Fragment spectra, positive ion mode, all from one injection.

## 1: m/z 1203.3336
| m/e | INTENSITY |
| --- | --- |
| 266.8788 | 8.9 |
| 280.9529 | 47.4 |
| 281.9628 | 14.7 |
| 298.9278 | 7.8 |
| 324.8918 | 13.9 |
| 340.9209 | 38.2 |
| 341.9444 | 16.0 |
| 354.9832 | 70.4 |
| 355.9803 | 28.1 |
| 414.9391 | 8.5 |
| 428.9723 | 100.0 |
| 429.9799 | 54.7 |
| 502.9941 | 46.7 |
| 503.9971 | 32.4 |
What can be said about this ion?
Reads as siloxane background ion. A better scan would help confirm this. RT 25.7 min.

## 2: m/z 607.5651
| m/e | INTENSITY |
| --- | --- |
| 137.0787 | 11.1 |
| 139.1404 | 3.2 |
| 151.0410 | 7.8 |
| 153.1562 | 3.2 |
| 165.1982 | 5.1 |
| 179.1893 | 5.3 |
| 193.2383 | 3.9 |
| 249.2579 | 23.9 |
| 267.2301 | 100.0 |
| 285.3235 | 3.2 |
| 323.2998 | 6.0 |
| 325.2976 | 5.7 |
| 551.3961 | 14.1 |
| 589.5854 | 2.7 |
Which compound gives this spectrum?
Ion formula C39H75O4+; adduct and structure open. A better scan would help confirm this. RT 25.0 min.

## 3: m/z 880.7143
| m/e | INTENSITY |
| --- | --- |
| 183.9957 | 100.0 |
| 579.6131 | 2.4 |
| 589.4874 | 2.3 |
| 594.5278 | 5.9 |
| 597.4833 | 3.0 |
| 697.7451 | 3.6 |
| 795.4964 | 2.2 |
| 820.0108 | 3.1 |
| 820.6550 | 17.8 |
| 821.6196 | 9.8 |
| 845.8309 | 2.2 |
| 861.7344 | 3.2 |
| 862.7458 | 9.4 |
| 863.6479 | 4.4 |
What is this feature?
Best ion formula, uncertain: C52H99NO7P+. A better scan would help confirm this. RT 24.8 min.

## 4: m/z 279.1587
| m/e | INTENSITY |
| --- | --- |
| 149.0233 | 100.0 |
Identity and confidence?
Ion C16H23O4+, likely [M+H]+ of C16H22O4; structure open. Class: Benzene and substituted derivatives. RT 24.8 min.
Peak formulas, by exact mass: m/z 149.0233 C8H5O3+
Ranked candidates for C16H22O4 [M+H]+: Dibutyl phthalate, CCCCOC(=O)c1ccccc1C(=O)OCCCC 0.27 | Diisobutyl phthalate, CC(C)COC(=O)c1ccccc1C(=O)OCC(C)C 0.08 | Octyl hydrogen phthalate, CCCCCCCCOC(=O)c1ccccc1C(=O)O 0.07 | other 0.58

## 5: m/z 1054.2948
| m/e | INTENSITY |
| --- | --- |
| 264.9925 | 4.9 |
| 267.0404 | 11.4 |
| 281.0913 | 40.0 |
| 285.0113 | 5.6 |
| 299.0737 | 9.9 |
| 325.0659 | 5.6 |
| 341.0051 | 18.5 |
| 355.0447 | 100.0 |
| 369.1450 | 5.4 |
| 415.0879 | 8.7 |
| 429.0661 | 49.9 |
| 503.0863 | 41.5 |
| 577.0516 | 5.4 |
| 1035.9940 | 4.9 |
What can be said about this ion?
Reads as siloxane background ion. A better scan would help confirm this. RT 25.1 min.

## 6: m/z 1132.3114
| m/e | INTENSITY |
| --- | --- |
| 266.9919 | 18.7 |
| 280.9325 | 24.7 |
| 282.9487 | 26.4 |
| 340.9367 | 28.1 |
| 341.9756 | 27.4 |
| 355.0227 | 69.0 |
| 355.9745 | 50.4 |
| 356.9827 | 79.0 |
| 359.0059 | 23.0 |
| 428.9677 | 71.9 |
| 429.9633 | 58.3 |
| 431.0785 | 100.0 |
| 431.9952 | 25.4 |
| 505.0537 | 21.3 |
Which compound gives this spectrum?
Reads as siloxane background ion. A better scan would help confirm this. RT 25.4 min.

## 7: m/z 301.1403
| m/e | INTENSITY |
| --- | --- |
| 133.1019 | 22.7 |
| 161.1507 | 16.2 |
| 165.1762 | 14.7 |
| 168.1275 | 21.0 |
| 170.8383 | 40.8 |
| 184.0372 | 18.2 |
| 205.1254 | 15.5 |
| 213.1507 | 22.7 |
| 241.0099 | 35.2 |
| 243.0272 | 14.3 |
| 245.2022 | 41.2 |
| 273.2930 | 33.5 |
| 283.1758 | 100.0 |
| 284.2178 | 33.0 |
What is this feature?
Best ion formula, uncertain: C16H22NaO4+. RT 25.6 min.

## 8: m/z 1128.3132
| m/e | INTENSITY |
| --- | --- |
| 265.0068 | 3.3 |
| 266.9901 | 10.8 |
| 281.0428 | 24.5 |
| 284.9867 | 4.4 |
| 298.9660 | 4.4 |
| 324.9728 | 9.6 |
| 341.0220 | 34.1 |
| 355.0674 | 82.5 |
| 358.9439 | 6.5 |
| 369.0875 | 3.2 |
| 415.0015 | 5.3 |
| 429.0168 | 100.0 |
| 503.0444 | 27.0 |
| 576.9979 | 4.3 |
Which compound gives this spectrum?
Reads as siloxane background ion. A better scan would help confirm this. RT 25.4 min.

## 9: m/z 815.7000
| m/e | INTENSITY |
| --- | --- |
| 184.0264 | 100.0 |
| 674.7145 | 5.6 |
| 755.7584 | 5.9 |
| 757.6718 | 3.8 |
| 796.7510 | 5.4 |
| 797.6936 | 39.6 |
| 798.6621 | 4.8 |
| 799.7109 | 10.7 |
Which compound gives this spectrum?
Ion formula C47H96N2O6P+; adduct and structure open. A better scan would help confirm this. RT 24.9 min.

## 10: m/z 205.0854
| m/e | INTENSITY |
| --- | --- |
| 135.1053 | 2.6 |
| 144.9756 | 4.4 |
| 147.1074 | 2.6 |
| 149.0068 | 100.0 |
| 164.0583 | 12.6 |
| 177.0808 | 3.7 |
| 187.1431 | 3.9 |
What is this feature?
Best ion formula, uncertain: C12H13O3+. A better scan would help confirm this. Much of the strong signal is not assigned to this ion. RT 24.6 min.

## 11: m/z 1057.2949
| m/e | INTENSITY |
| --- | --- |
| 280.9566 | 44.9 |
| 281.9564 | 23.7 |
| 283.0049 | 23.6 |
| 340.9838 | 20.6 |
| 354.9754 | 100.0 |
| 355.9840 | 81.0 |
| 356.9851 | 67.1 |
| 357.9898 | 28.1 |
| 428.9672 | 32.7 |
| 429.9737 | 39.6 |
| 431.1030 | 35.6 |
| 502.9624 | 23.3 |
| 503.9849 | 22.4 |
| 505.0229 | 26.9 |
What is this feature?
Reads as siloxane background ion. A better scan would help confirm this. RT 25.0 min.

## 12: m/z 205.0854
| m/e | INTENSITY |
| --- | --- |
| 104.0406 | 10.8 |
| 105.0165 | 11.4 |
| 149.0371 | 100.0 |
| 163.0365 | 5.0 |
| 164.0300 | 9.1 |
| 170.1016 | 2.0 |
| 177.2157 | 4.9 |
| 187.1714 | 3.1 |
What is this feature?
Ion formula C12H13O3+; adduct and structure open. A better scan would help confirm this. RT 25.3 min.

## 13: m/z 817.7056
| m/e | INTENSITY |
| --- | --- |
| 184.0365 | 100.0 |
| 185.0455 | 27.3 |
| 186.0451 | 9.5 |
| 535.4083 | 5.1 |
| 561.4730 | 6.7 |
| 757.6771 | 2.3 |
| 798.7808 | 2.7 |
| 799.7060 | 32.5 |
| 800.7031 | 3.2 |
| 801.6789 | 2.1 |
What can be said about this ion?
Tentatively the lipid SM 42:1;O2 (C47H95N2O6P, [M+H]+). What was isolated is the M+2 isotope of that ion. RT 24.4 min.

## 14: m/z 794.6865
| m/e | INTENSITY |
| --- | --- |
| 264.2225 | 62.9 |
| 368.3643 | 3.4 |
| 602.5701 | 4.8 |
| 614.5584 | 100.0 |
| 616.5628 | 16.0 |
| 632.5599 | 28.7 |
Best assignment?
Ion formula C48H92NO7+; adduct and structure open. A better scan would help confirm this. RT 24.4 min.

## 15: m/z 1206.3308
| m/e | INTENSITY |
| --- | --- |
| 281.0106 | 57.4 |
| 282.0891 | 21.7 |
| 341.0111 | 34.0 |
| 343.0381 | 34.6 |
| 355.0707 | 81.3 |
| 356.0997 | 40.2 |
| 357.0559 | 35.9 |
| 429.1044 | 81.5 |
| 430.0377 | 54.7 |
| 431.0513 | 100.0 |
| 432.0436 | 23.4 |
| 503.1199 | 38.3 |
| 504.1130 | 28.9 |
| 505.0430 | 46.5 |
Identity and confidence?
Reads as siloxane background ion. A better scan would help confirm this. RT 25.7 min.

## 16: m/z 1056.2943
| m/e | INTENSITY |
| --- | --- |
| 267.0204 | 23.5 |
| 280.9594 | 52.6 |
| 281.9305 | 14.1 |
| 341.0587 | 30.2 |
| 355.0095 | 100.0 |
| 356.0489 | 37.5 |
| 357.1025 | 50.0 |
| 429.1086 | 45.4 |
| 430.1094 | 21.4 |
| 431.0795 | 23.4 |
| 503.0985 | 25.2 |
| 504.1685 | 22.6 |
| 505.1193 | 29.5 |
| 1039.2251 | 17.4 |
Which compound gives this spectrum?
Reads as siloxane background ion. A better scan would help confirm this. RT 25.1 min.

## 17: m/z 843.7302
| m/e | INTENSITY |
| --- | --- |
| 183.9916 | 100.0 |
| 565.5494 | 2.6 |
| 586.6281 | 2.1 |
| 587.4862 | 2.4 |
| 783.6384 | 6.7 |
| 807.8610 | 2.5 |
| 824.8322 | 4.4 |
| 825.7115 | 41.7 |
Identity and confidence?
Probably SM 44:1;O2, C49H99N2O6P, as [M+H]+. A better scan would help confirm this. RT 25.1 min.
Peak formulas, by exact mass: m/z 183.9916 C7H5O4P+•

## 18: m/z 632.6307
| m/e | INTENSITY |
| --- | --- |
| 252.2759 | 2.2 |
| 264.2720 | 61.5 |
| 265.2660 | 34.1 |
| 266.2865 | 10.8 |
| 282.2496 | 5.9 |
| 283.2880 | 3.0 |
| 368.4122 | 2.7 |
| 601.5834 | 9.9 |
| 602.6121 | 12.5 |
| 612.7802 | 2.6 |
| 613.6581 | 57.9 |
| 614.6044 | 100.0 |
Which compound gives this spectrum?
Ion formula C42H82NO2+; adduct and structure open. A better scan would help confirm this. Much of the strong signal is not assigned to this ion. RT 24.4 min.

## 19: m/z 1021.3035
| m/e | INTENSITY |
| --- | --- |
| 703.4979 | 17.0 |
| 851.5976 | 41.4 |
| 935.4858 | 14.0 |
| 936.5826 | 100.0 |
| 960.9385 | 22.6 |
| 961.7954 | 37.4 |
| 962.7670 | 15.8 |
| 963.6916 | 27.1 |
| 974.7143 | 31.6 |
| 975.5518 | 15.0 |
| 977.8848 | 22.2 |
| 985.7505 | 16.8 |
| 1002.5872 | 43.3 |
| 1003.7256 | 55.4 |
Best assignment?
Best ion formula, uncertain: C47H54N2NaO22+. Another ion of the same compound would help confirm this. Much of the strong signal is not assigned to this ion. RT 24.7 min.

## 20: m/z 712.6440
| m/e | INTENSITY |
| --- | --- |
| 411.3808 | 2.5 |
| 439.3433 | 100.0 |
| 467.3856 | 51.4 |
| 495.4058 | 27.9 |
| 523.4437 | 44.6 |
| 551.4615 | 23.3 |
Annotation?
Best ion formula, uncertain: C43H86NO6+. A better scan would help confirm this. Much of the strong signal is not assigned to this ion. RT 25.9 min.

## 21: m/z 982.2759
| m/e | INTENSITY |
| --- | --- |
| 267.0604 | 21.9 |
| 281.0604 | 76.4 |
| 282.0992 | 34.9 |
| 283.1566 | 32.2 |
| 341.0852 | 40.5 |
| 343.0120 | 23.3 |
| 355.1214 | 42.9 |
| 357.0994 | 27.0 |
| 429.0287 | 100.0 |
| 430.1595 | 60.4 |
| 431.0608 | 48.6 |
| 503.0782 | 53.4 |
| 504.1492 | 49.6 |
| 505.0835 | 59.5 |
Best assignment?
Best ion formula, uncertain: C43H52NO25+. A better scan would help confirm this. RT 24.7 min.
Peak formulas, by exact mass: m/z 283.1566 C18H21NO2+• | m/z 355.1214 C23H17NO3+• | m/z 357.0994 C22H15NO4+• | m/z 429.0287 C16H13O14+ | m/z 430.1595 C33H20N+ | m/z 431.0608 C20H15O11+ | m/z 504.1492 C24H26NO11+ | m/z 505.0835 C19H21O16+

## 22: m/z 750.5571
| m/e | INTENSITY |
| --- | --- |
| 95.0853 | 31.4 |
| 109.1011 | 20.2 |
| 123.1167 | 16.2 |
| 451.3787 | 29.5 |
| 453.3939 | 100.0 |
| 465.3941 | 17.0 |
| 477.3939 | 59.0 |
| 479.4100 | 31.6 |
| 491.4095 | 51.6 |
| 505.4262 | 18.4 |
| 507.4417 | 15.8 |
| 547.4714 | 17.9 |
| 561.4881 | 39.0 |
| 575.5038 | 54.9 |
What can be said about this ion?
Small ions: 123.1167 C9H15+, 109.1011 C8H13+, 95.0853 C7H11+. Formula candidates: C47H77NO4P+, score 0.08. RT 25.7 min.

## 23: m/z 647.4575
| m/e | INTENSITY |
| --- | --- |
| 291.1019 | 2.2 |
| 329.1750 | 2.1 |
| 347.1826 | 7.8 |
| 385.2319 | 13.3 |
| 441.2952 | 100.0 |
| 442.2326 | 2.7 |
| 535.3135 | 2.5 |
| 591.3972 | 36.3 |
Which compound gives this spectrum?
Ion formula C42H64O3P+; adduct and structure open. A better scan would help confirm this. RT 24.5 min.

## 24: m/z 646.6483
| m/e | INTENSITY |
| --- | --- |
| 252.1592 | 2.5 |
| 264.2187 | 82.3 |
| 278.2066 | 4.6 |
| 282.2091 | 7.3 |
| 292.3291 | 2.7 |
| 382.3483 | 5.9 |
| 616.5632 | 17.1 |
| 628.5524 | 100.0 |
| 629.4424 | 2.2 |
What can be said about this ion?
Ion formula C43H84NO2+; adduct and structure open. A better scan would help confirm this. Much of the strong signal is not assigned to this ion. RT 25.7 min.

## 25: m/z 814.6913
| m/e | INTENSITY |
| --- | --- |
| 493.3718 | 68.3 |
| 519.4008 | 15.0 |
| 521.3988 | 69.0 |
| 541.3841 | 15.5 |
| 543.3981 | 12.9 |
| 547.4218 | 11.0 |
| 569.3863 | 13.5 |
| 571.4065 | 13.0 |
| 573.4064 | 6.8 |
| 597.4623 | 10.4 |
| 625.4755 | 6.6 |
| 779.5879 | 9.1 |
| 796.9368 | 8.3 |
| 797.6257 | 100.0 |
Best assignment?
Best ion formula, uncertain: C51H92NO6+. Much of the strong signal is not assigned to this ion. RT 25.8 min.

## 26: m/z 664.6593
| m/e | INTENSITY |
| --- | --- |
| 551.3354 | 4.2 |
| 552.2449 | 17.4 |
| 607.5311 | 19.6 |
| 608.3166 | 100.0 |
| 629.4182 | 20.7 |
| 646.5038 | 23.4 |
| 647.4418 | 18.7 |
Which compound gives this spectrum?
Best ion formula, uncertain: C43H86NO3+. A better scan would help confirm this. Much of the strong signal is not assigned to this ion. RT 25.6 min.

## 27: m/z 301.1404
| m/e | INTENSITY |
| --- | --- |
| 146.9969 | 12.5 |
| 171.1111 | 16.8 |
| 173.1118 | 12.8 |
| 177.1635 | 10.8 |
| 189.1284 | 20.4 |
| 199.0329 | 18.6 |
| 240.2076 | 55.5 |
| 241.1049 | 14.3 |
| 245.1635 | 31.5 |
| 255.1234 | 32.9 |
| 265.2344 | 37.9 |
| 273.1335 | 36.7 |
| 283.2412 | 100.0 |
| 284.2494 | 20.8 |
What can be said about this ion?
Best ion formula, uncertain: C16H22NaO4+. A better scan would help confirm this. RT 25.1 min.

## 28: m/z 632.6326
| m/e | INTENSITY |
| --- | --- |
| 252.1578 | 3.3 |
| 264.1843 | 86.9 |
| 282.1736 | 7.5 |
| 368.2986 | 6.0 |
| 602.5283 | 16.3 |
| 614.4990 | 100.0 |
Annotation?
Reads as inorganic or metal-containing ion. RT 25.3 min.

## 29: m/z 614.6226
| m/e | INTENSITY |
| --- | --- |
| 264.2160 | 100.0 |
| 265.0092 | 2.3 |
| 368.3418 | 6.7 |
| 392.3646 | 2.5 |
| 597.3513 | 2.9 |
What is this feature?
Ion formula C42H80NO+; adduct and structure open. A better scan would help confirm this. Much of the strong signal is not assigned to this ion. RT 25.3 min.

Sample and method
Sample origin: Homo sapiens
MS platform: LTQ Velos ETD
Material: blood plasma
Method: LC-MS/MS lipidomics positive mode
Clinical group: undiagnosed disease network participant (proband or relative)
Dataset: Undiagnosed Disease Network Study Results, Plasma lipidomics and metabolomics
